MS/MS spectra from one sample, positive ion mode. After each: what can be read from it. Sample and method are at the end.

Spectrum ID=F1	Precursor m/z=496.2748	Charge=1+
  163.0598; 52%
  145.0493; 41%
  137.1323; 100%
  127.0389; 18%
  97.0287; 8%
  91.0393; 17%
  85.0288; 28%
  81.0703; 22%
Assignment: Tentatively Jasminoside N, CC(C)=CCCC(C)=CCOC1OC(COC2OC(CO)C(O)C(O)C2O)C(O)C(O)C1O or a related isomer (C22H38O11, [M+NH4]+). Estimated probability 0.50. It comes off at 295 s.
Chance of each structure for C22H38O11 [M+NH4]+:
Jasminoside N, CC(C)=CCCC(C)=CCOC1OC(COC2OC(CO)C(O)C(O)C2O)C(O)C(O)C1O: 12%
C=CC(C)(CCC=C(C)C)OC1OC(CO)C(OC2OC(CO)C(O)C(O)C2O)C(O)C1O: 9%
CC(C)=CCCC(C)=CCOC1OC(CO)C(OC2OC(CO)C(O)C(O)C2O)C(O)C1O: 6%
C=CC(C)(CCC=C(C)C)OC1OC(COC2OC(CO)C(O)C(O)C2O)C(O)C(O)C1O (in silico): 3%
none of these: 70%
Peak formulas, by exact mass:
163.0598 C6H11O5+
145.0493 C6H9O4+
137.1323 C10H17+
127.0389 C6H7O3+
97.0287 C5H5O2+
91.0393 C3H7O3+
85.0288 C4H5O2+
81.0703 C6H9+

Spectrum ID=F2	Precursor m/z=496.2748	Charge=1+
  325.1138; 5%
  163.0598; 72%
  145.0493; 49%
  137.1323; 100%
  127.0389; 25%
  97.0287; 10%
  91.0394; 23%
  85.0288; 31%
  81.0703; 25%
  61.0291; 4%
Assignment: Tentatively Jasminoside N, CC(C)=CCCC(C)=CCOC1OC(COC2OC(CO)C(O)C(O)C2O)C(O)C(O)C1O or a related isomer (C22H38O11, [M+NH4]+). Estimated probability 0.50. It comes off at 297 s.
Chance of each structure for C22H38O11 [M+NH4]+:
Jasminoside N, CC(C)=CCCC(C)=CCOC1OC(COC2OC(CO)C(O)C(O)C2O)C(O)C(O)C1O: 12%
C=CC(C)(CCC=C(C)C)OC1OC(CO)C(OC2OC(CO)C(O)C(O)C2O)C(O)C1O: 9%
CC(C)=CCCC(C)=CCOC1OC(CO)C(OC2OC(CO)C(O)C(O)C2O)C(O)C1O: 6%
C=CC(C)(CCC=C(C)C)OC1OC(COC2OC(CO)C(O)C(O)C2O)C(O)C(O)C1O (in silico): 3%
none of these: 70%
Peak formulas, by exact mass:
325.1138 C12H21O10+
163.0598 C6H11O5+
145.0493 C6H9O4+
137.1323 C10H17+
127.0389 C6H7O3+
97.0287 C5H5O2+
91.0394 C3H7O3+
85.0288 C4H5O2+
81.0703 C6H9+
61.0291 C2H5O2+

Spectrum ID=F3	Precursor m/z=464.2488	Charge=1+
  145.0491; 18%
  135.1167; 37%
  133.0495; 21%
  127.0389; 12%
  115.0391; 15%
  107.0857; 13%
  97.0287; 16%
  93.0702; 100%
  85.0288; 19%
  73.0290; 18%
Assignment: Tentatively CC1(C)C2C=C(COC3OC(COC4OCC(O)(CO)C4O)C(O)C(O)C3O)CC1C2 or a related isomer (C21H34O10, [M+NH4]+). Estimated probability 0.51. It comes off at 298 s.
Chance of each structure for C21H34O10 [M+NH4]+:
CC1(C)C2CC=C(COC3OC(COC4OCC(O)(CO)C4O)C(O)C(O)C3O)C1C2: 7%
CC1(C)C2CC=C(COC3OC(COC4OC(CO)C(O)C4O)C(O)C(O)C3O)C1C2: 6%
CC1(C)C2C=C(COC3OC(COC4OCC(O)(CO)C4O)C(O)C(O)C3O)CC1C2: 6%
CC1(C)C2CC=C(COC3OC(COC4OCC(O)C(O)C4O)C(O)C(O)C3O)C1C2: 5%
none of these: 76%
Peak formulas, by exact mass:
145.0491 C6H9O4+
135.1167 C10H15+
133.0495 C5H9O4+
127.0389 C6H7O3+
115.0391 C5H7O3+
107.0857 C8H11+
97.0287 C5H5O2+
93.0702 C7H9+
85.0288 C4H5O2+
73.0290 C3H5O2+

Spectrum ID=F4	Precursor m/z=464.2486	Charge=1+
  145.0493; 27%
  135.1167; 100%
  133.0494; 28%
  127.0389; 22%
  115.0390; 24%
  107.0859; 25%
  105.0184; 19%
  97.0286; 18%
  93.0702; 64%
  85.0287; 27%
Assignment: Tentatively CC1(C)C2C=C(COC3OC(COC4OCC(O)(CO)C4O)C(O)C(O)C3O)CC1C2 or a related isomer (C21H34O10, [M+NH4]+). Estimated probability 0.51. It comes off at 299 s.
Chance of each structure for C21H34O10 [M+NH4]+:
CC1(C)C2CC=C(COC3OC(COC4OCC(O)(CO)C4O)C(O)C(O)C3O)C1C2: 7%
CC1(C)C2CC=C(COC3OC(COC4OC(CO)C(O)C4O)C(O)C(O)C3O)C1C2: 6%
CC1(C)C2C=C(COC3OC(COC4OCC(O)(CO)C4O)C(O)C(O)C3O)CC1C2: 6%
CC1(C)C2CC=C(COC3OC(COC4OCC(O)C(O)C4O)C(O)C(O)C3O)C1C2: 5%
none of these: 76%
Peak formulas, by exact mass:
145.0493 C6H9O4+
135.1167 C10H15+
133.0494 C5H9O4+
127.0389 C6H7O3+
115.0390 C5H7O3+
107.0859 C8H11+
105.0184 C3H5O4+
97.0286 C5H5O2+
93.0702 C7H9+
85.0287 C4H5O2+

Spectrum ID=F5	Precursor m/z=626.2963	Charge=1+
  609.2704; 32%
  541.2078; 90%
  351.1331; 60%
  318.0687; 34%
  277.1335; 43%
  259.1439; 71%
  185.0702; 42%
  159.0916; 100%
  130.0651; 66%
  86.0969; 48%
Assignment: C35H40N5O6+; most likely C35H39N5O6 as [M+H]+. No structure assigned. Estimated probability 0.82. It comes off at 300 s.
Peak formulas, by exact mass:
609.2704 C35H37N4O6+ (NH3 lost)
541.2078 C30H29N4O6+ (C5H11N lost)
351.1331 C20H19N2O4+
277.1335 C18H17N2O+
259.1439 C15H19N2O2+
185.0702 C11H9N2O+
159.0916 C10H11N2+
130.0651 C9H8N+
86.0969 C5H12N+

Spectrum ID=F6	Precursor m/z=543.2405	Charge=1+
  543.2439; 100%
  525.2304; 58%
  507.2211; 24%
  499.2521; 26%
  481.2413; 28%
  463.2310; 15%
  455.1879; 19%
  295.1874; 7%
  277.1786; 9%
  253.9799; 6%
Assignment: C24H40NaO12+; most likely C24H40O12 as [M+Na]+. No structure assigned. Estimated probability 0.88. It comes off at 302 s.
Peak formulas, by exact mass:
543.2439 C24H40NaO12+ (precursor)
525.2304 C24H38NaO11+ (H2O lost)
499.2521 C23H40NaO10+ (CO2 lost)
481.2413 C23H38NaO9+ (CH2O3 lost)
463.2310 C23H36NaO8+ (CH4O4 lost)
455.1879 C20H32NaO10+ (C4H8O2 lost)
295.1874 C15H28NaO4+

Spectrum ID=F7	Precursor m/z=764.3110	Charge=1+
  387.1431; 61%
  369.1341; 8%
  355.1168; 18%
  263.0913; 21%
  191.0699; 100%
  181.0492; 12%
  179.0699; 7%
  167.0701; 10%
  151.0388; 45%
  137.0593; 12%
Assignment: Tentatively COc1cc(C2OC(c3cc(OC)c(OC(CO)C(O)c4ccc(OC5OC(CO)C(O)C(O)C5O)c(OC)c4)c(OC)c3)C3COCC23)ccc1O or a related isomer (C37H46O16, [M+NH4]+). Estimated probability 0.52. It comes off at 303 s.
Peak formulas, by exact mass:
387.1431 C21H23O7+
369.1341 C21H21O6+
355.1168 C20H19O6+
263.0913 C14H15O5+
191.0699 C11H11O3+
181.0492 C9H9O4+
179.0699 C10H11O3+
167.0701 C9H11O3+
151.0388 C8H7O3+
137.0593 C8H9O2+

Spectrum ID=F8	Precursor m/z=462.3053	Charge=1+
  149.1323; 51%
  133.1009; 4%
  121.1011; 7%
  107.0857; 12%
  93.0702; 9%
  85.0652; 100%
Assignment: C23H44NO8+; most likely C23H40O8 as [M+NH4]+. No structure assigned. Estimated probability 0.77. It comes off at 304 s.
Peak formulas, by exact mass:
149.1323 C11H17+
133.1009 C10H13+
121.1011 C9H13+
107.0857 C8H11+
93.0702 C7H9+
85.0652 C5H9O+

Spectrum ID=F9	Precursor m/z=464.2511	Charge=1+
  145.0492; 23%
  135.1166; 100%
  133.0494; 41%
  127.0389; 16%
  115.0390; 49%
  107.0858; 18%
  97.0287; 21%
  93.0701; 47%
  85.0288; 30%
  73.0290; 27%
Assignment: By mass alone: 145.0492 C6H9O4+, 135.1166 C10H15+, 133.0494 C5H9O4+, 127.0389 C6H7O3+, 115.0390 C5H7O3+, 107.0858 C8H11+, 97.0287 C5H5O2+, 93.0701 C7H9+, 85.0288 C4H5O2+. No formula scored well. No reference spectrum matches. It comes off at 305 s.

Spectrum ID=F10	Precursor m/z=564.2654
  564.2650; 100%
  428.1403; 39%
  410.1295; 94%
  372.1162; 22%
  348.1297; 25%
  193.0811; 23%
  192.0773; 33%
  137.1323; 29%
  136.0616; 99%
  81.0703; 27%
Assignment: By mass alone: 137.1323 C10H17+, 136.0616 C5H6N5+, 81.0703 C6H9+. Often a marker: 136.0616 (protonated adenine); isomers are possible. Candidate ion formulas, none certain: C26H38N5O9+ (score 0.15, explains 85%). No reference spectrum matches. It comes off at 305 s.

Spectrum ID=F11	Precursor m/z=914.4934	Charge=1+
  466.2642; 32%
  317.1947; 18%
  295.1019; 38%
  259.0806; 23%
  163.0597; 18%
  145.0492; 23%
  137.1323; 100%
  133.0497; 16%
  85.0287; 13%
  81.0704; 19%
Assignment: Tentative composition C42H76NO20+. Estimated probability 0.51. It comes off at 308 s.
Peak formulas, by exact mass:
466.2642 C21H40NO10+
295.1019 C11H19O9+
259.0806 C11H15O7+
163.0597 C6H11O5+
145.0492 C6H9O4+
137.1323 C10H17+
133.0497 C5H9O4+
85.0287 C4H5O2+
81.0704 C6H9+

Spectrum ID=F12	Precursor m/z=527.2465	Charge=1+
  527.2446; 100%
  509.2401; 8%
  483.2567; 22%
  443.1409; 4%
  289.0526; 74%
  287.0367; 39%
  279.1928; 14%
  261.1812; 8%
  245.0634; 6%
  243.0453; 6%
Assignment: C24H40NaO11+; most likely C24H40O11 as [M+Na]+. No structure assigned. Estimated probability 0.87. It comes off at 309 s.
Peak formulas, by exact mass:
527.2446 C24H40NaO11+ (precursor)
483.2567 C23H40NaO9+ (CO2 lost)
289.0526 C9H14NaO9+
287.0367 C9H12NaO9+
279.1928 C15H28NaO3+
245.0634 C8H14NaO7+

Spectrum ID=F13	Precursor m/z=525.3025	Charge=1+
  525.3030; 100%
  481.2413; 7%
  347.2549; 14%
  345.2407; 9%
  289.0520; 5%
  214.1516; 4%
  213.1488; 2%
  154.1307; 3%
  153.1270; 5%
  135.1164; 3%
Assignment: C26H46NaO9+; most likely C26H46O9 as [M+Na]+. No structure assigned. A better scan would help confirm this. Estimated probability 0.73. It comes off at 309 s.
Peak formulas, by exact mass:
525.3030 C26H46NaO9+ (precursor)
481.2413 C23H38NaO9+ (C3H8 lost)
347.2549 C20H36NaO3+
345.2407 C20H34NaO3+
289.0520 C9H14NaO9+
213.1488 C12H21O3+
153.1270 C10H17O+
135.1164 C10H15+

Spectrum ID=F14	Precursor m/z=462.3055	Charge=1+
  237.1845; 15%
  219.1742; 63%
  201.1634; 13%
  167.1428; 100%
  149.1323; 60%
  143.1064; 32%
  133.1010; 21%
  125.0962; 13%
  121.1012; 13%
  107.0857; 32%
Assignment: C23H44NO8+; most likely C23H40O8 as [M+NH4]+. No structure assigned. Estimated probability 0.80. It comes off at 310 s.
Peak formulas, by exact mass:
237.1845 C15H25O2+
219.1742 C15H23O+
201.1634 C15H21+
167.1428 C11H19O+
149.1323 C11H17+
143.1064 C8H15O2+
133.1010 C10H13+
125.0962 C8H13O+
121.1012 C9H13+
107.0857 C8H11+

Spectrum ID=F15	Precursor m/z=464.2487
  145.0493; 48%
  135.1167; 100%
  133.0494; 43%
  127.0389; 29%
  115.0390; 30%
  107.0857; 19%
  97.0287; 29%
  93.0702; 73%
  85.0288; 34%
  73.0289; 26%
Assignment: Tentatively CC1(C)C2C=C(COC3OC(COC4OCC(O)(CO)C4O)C(O)C(O)C3O)CC1C2 or a related isomer (C21H34O10, [M+NH4]+). Estimated probability 0.51. It comes off at 310 s.
Chance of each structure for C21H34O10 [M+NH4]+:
CC1(C)C2CC=C(COC3OC(COC4OCC(O)(CO)C4O)C(O)C(O)C3O)C1C2: 7%
CC1(C)C2CC=C(COC3OC(COC4OC(CO)C(O)C4O)C(O)C(O)C3O)C1C2: 6%
CC1(C)C2C=C(COC3OC(COC4OCC(O)(CO)C4O)C(O)C(O)C3O)CC1C2: 6%
CC1(C)C2CC=C(COC3OC(COC4OCC(O)C(O)C4O)C(O)C(O)C3O)C1C2: 5%
none of these: 76%
Peak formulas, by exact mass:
145.0493 C6H9O4+
135.1167 C10H15+
133.0494 C5H9O4+
127.0389 C6H7O3+
115.0390 C5H7O3+
107.0857 C8H11+
97.0287 C5H5O2+
93.0702 C7H9+
85.0288 C4H5O2+
73.0289 C3H5O2+

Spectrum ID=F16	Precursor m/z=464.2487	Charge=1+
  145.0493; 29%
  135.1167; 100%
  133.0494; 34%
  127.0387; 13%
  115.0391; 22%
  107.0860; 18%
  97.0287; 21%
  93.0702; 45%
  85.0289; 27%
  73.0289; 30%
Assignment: Tentatively CC1(C)C2C=C(COC3OC(COC4OCC(O)(CO)C4O)C(O)C(O)C3O)CC1C2 or a related isomer (C21H34O10, [M+NH4]+). Estimated probability 0.51. It comes off at 313 s.
Chance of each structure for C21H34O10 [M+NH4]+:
CC1(C)C2CC=C(COC3OC(COC4OCC(O)(CO)C4O)C(O)C(O)C3O)C1C2: 7%
CC1(C)C2CC=C(COC3OC(COC4OC(CO)C(O)C4O)C(O)C(O)C3O)C1C2: 6%
CC1(C)C2C=C(COC3OC(COC4OCC(O)(CO)C4O)C(O)C(O)C3O)CC1C2: 6%
CC1(C)C2CC=C(COC3OC(COC4OCC(O)C(O)C4O)C(O)C(O)C3O)C1C2: 5%
none of these: 76%
Peak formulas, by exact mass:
145.0493 C6H9O4+
135.1167 C10H15+
133.0494 C5H9O4+
127.0387 C6H7O3+
115.0391 C5H7O3+
107.0860 C8H11+
97.0287 C5H5O2+
93.0702 C7H9+
85.0289 C4H5O2+
73.0289 C3H5O2+

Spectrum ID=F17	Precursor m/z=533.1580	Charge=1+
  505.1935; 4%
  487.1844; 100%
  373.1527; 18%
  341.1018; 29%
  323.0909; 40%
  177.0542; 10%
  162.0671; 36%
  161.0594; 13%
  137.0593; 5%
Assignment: Candidate ion formulas, none certain: C25H29N2O9S+ (score 0.42, explains 82%). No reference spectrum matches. It comes off at 314 s.

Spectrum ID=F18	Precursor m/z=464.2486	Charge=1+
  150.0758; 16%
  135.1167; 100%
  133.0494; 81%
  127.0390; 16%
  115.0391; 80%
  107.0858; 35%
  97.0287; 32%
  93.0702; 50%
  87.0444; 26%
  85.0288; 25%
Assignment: Tentatively CC1(C)C2C=C(COC3OC(COC4OCC(O)(CO)C4O)C(O)C(O)C3O)CC1C2 or a related isomer (C21H34O10, [M+NH4]+). Estimated probability 0.51. It comes off at 316 s.
Chance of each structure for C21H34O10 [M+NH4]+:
CC1(C)C2CC=C(COC3OC(COC4OCC(O)(CO)C4O)C(O)C(O)C3O)C1C2: 7%
CC1(C)C2CC=C(COC3OC(COC4OC(CO)C(O)C4O)C(O)C(O)C3O)C1C2: 6%
CC1(C)C2C=C(COC3OC(COC4OCC(O)(CO)C4O)C(O)C(O)C3O)CC1C2: 6%
CC1(C)C2CC=C(COC3OC(COC4OCC(O)C(O)C4O)C(O)C(O)C3O)C1C2: 5%
none of these: 76%
Peak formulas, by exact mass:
150.0758 C5H12NO4+
135.1167 C10H15+
133.0494 C5H9O4+
127.0390 C6H7O3+
115.0391 C5H7O3+
107.0858 C8H11+
97.0287 C5H5O2+
93.0702 C7H9+
87.0444 C4H7O2+
85.0288 C4H5O2+

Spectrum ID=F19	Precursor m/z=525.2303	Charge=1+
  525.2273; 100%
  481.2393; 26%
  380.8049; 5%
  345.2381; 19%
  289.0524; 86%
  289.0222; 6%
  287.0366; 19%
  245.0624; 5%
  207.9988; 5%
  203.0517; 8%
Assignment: C24H38NaO11+; most likely C24H38O11 as [M+Na]+. No structure assigned. Estimated probability 0.90. It comes off at 317 s.
Peak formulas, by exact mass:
525.2273 C24H38NaO11+ (precursor)
481.2393 C23H38NaO9+ (CO2 lost)
289.0524 C9H14NaO9+
287.0366 C9H12NaO9+
245.0624 C8H14NaO7+
203.0517 C6H12NaO6+

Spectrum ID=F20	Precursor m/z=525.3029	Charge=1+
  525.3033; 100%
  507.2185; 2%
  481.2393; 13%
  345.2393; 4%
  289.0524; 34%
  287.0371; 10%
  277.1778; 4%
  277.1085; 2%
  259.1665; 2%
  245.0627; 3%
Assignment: C26H46NaO9+; most likely C26H46O9 as [M+Na]+. No structure assigned. Estimated probability 0.78. It comes off at 318 s.
Peak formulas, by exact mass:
525.3033 C26H46NaO9+ (precursor)
481.2393 C23H38NaO9+ (C3H8 lost)
345.2393 C20H34NaO3+
289.0524 C9H14NaO9+
287.0371 C9H12NaO9+
277.1778 C15H26NaO3+
259.1665 C15H24NaO2+
245.0627 C8H14NaO7+

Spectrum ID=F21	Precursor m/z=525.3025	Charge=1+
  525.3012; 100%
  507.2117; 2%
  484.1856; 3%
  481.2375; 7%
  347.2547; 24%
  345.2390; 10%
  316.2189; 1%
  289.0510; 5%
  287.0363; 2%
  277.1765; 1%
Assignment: C26H46NaO9+; most likely C26H46O9 as [M+Na]+. No structure assigned. A better scan would help confirm this. Estimated probability 0.73. It comes off at 321 s.
Peak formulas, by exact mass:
525.3012 C26H46NaO9+ (precursor)
347.2547 C20H36NaO3+
345.2390 C20H34NaO3+
287.0363 C9H12NaO9+
277.1765 C15H26NaO3+

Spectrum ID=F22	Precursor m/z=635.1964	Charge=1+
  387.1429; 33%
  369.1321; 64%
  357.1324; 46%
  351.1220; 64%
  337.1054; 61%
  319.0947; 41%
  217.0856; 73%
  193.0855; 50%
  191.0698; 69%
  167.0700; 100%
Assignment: Tentative composition C30H35O15+. Estimated probability 0.56. It comes off at 322 s.
Chance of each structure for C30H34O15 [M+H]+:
COc1cc(C2Oc3c(OC)cc(C=CC=O)cc3C2COC2OC(COC(=O)CC(=O)O)C(O)C(O)C2O)cc(OC)c1O (in silico): 13%
none of these: 87%
Peak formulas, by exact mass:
387.1429 C21H23O7+
369.1321 C21H21O6+
357.1324 C20H21O6+
351.1220 C21H19O5+
217.0856 C13H13O3+
193.0855 C11H13O3+
191.0698 C11H11O3+
167.0700 C9H11O3+

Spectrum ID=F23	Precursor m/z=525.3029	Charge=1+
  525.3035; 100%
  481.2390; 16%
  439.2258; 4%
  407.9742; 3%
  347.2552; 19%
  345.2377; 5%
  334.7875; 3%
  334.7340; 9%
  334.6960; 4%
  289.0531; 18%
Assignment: Tentative composition C26H46NaO9+. A better scan would help confirm this. It comes off at 322 s.

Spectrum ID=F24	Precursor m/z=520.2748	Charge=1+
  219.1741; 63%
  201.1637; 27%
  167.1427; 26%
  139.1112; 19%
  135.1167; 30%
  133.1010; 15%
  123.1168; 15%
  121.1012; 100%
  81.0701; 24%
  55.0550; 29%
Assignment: C24H42NO11+; most likely C24H38O11 as [M+NH4]+. No structure assigned. Estimated probability 0.84. It comes off at 324 s.
Peak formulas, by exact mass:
219.1741 C15H23O+
201.1637 C15H21+
167.1427 C11H19O+
139.1112 C9H15O+
135.1167 C10H15+
133.1010 C10H13+
123.1168 C9H15+
121.1012 C9H13+
81.0701 C6H9+
55.0550 C4H7+

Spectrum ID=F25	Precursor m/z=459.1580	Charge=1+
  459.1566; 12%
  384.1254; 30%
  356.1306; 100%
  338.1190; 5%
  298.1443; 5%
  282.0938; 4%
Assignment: Tentative composition C23H27N2O6S+. Estimated probability 0.69. It comes off at 325 s.
Peak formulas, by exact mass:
459.1566 C23H27N2O6S+ (precursor)
384.1254 C21H22NO4S+ (C2H5NO2 lost)
356.1306 C20H22NO3S+
298.1443 C18H20NO3+
282.0938 C17H16NOS+

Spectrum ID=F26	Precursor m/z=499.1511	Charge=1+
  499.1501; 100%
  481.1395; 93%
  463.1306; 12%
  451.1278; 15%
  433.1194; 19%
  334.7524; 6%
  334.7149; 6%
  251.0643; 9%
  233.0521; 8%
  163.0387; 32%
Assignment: Losses from the precursor: 2 H2O to 463.1306. No formula scored well. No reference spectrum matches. It comes off at 325 s.

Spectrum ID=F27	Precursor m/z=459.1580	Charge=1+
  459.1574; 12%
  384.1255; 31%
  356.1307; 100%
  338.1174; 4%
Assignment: Tentative composition C23H27N2O6S+. Estimated probability 0.69. It comes off at 325 s.
Peak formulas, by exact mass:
459.1574 C23H27N2O6S+ (precursor)
384.1255 C21H22NO4S+ (C2H5NO2 lost)
356.1307 C20H22NO3S+

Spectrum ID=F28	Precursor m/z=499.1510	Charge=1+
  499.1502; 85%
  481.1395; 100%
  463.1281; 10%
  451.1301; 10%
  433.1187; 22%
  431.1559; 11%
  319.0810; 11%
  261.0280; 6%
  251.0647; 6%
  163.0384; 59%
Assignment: Tentative composition C28H23N2O7+. A better scan would help confirm this. Estimated probability 0.53. It comes off at 326 s.
Peak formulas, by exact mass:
499.1502 C28H23N2O7+ (precursor)
481.1395 C28H21N2O6+ (H2O lost)
463.1281 C28H19N2O5+ (2 H2O lost)
433.1187 C27H17N2O4+ (CH6O3 lost)
319.0810 C16H15O7+
163.0384 C9H7O3+

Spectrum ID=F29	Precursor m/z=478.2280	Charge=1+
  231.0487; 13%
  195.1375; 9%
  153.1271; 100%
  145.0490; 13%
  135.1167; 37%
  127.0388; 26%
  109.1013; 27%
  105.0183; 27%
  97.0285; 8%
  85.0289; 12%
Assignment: C21H36NO11+; most likely C21H32O11 as [M+NH4]+. No structure assigned. A better scan would help confirm this. Estimated probability 0.88. It comes off at 326 s.
Peak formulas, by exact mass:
195.1375 C12H19O2+
153.1271 C10H17O+
145.0490 C6H9O4+
135.1167 C10H15+
127.0388 C6H7O3+
109.1013 C8H13+
105.0183 C3H5O4+
97.0285 C5H5O2+
85.0289 C4H5O2+

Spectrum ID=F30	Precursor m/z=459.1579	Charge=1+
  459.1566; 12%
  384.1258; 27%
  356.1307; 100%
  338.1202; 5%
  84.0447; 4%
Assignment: Tentative composition C23H27N2O6S+. Estimated probability 0.69. It comes off at 326 s.
Peak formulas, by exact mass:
459.1566 C23H27N2O6S+ (precursor)
384.1258 C21H22NO4S+ (C2H5NO2 lost)
356.1307 C20H22NO3S+
338.1202 C20H20NO2S+
84.0447 C4H6NO+

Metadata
Source: Silphium terebinthinaceum
Instrument: Orbitrap Fusion
Study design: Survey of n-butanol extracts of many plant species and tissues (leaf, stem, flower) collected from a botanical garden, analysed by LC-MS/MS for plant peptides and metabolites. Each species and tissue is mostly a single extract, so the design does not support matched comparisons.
Setting: botanical garden, adult live plants
Material: flower
Project: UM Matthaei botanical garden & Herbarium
Tags: Plant peptides
